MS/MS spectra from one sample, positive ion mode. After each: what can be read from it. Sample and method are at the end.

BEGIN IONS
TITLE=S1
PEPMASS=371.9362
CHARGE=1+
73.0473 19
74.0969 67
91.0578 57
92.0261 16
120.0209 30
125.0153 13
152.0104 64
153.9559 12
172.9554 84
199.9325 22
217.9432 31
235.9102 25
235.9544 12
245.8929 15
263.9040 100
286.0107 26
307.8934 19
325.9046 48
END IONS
Low-mass fragments fit 74.0969 C4H12N+. tR 6.6 min.

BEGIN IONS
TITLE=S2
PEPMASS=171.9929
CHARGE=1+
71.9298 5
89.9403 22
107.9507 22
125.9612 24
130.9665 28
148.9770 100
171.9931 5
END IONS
Reads as inorganic or metal-containing ion. tR 6.4 min.

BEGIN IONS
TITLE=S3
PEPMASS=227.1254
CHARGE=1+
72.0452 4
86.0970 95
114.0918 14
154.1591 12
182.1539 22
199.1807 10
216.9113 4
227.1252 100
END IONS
Low-mass fragments fit 86.0970 C5H12N+. Commonly read as 86.0970 (leucine or isoleucine immonium), though other structures fit. tR 6.1 min.

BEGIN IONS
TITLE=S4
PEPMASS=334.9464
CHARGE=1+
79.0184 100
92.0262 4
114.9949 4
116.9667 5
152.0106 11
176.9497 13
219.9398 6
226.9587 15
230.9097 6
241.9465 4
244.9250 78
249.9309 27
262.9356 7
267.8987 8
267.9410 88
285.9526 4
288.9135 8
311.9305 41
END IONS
Reads as inorganic or metal-containing ion. tR 6.5 min.

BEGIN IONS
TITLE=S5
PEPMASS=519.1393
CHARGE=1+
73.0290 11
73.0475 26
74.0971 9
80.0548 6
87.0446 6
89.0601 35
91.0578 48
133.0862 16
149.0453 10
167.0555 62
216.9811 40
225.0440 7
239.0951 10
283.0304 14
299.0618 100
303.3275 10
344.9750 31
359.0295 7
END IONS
Reads as siloxane background ion. tR 5.7 min.

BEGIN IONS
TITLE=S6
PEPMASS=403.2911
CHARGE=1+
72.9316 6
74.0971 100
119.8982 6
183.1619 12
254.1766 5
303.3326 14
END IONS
Formula candidates: C19H39N4O5+ 0.12. Low-mass fragments fit 74.0971 C4H12N+. tR 5.7 min.

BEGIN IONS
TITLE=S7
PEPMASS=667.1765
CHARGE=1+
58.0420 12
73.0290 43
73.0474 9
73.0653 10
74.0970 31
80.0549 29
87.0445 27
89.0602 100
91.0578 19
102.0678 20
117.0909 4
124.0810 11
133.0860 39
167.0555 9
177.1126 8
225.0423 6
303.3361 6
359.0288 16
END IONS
Low-mass fragments fit 133.0860 C6H13O3+, 89.0602 C4H9O2+, 87.0445 C4H7O2+, 74.0970 C4H12N+, 73.0653 C4H9O+, 73.0290 C3H5O2+. Commonly read as 133.0860 (polyethylene glycol unit), 89.0602 (polyethylene glycol unit), though other structures fit. tR 6.1 min.

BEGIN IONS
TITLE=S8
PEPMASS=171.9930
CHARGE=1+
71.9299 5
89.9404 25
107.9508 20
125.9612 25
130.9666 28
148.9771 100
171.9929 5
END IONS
Reads as inorganic or metal-containing ion. tR 5.8 min.

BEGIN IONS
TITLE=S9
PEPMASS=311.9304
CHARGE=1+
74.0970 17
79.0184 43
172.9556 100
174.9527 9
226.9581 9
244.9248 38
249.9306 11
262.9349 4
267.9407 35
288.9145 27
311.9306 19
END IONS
Reads as inorganic or metal-containing ion. tR 6.6 min.

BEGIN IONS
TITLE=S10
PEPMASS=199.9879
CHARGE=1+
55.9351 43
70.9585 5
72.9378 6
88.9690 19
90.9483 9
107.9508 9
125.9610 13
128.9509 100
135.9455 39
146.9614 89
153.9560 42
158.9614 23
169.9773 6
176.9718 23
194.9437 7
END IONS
Reads as inorganic or metal-containing ion. tR 6.2 min.

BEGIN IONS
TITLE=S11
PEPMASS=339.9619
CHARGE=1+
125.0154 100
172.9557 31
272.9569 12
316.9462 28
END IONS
Formula candidates: C8H8NO10P2+ 0.15. tR 6.6 min.

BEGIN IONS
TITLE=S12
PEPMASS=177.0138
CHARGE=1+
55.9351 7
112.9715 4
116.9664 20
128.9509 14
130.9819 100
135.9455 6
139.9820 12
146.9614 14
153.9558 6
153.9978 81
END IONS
Reads as inorganic or metal-containing ion. tR 5.7 min.

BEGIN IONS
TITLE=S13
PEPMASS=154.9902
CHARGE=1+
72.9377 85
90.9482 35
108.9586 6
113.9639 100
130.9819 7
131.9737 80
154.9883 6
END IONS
Reads as inorganic or metal-containing ion. tR 6.4 min.

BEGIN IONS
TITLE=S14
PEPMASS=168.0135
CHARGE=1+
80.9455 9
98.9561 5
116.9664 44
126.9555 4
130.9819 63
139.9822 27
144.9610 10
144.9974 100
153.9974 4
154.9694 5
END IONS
Reads as inorganic or metal-containing ion. tR 6.1 min.

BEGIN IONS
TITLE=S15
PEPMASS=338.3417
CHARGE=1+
55.0549 35 C4H7+
57.0706 74 C4H9+
69.0705 92 C5H9+
71.0861 40 C5H11+
81.0704 45 C6H9+
83.0861 100 C6H11+
85.1015 26 C6H13+
95.0860 50 C7H11+
97.1016 82 C7H13+
100.0763 29 C5H10NO+
109.1016 29 C8H13+
111.0806 22 C7H11O+
111.1170 30 C8H15+
114.0916 27 C6H12NO+
121.1014 26 C9H13+
135.1167 31 C10H15+
303.3117 25
338.3415 40 C22H44NO+ (precursor)
END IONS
Likely formula C22H43NO ([M+H]+, ion C22H44NO+). tR 6.7 min.

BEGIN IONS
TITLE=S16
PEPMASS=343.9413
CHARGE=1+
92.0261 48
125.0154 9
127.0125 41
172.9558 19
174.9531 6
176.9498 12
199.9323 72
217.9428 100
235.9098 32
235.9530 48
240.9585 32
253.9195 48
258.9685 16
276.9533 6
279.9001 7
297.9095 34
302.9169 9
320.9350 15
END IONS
Reads as inorganic or metal-containing ion. tR 6.6 min.

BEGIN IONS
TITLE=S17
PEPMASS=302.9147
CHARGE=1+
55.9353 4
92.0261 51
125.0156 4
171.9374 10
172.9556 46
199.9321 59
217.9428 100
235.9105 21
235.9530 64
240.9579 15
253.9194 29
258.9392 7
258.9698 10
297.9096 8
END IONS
Reads as inorganic or metal-containing ion. tR 6.6 min.

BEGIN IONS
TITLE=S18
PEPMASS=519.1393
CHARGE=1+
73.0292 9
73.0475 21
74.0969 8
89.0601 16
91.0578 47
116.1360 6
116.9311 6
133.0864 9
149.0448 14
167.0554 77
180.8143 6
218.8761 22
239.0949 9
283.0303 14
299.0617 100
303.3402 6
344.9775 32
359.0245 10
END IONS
Reads as siloxane background ion. tR 6.7 min.

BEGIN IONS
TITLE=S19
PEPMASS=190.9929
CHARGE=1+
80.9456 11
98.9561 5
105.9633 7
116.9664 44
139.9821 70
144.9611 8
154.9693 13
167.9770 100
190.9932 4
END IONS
Reads as inorganic or metal-containing ion. tR 6.4 min.

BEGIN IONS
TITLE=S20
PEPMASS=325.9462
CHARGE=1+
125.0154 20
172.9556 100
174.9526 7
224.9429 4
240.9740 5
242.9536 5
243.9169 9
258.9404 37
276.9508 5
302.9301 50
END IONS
Reads as inorganic or metal-containing ion. tR 6.6 min.

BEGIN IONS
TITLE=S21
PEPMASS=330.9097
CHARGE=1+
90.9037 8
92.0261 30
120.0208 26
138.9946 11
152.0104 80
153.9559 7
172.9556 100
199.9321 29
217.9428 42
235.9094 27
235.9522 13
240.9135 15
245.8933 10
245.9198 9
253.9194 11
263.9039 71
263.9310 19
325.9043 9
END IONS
Reads as inorganic or metal-containing ion. tR 6.6 min.

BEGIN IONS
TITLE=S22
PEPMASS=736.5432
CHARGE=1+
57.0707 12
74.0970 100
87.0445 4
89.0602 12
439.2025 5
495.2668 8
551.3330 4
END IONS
Low-mass fragments fit 89.0602 C4H9O2+, 74.0970 C4H12N+. tR 6.3 min.

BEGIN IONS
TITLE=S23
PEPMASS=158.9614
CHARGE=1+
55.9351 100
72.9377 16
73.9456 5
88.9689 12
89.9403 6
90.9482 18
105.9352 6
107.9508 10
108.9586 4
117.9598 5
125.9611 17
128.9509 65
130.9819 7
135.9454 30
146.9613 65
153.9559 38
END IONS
Reads as inorganic or metal-containing ion. tR 6.3 min.

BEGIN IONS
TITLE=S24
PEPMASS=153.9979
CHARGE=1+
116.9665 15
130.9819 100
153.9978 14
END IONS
Reads as inorganic or metal-containing ion. tR 6.2 min.

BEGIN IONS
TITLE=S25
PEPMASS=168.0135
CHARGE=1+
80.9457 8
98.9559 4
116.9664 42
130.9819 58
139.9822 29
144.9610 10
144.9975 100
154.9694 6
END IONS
Reads as inorganic or metal-containing ion. tR 5.7 min.

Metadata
Acquired on: Q Exactive HF
Study design: Exo-metabolomics of culture supernatant from iron oxidizing bacteria, compared with medium blanks. Supernatants were solid phase extracted and analysed by untargeted LC-MS/MS.
Sample metadata: run type: blank
Title: Iron Oxidizing Bacteria Exo-Metabolomics
Repository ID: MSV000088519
